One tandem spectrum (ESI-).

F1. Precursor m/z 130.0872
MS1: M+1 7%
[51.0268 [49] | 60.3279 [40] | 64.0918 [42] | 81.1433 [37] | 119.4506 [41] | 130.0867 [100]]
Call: Tentative composition C6H12NO2-. A better scan would help confirm this. Much of the strong signal is not assigned to this ion. Eluted at 400 s. Collision energy 35.

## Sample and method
Organism: Vibrio cholerae
Mass spectrometer: Thermo Fusion Orbitrap
Method: hilic neg
Strain: N16961 background
Material: bacterial cells
Dataset: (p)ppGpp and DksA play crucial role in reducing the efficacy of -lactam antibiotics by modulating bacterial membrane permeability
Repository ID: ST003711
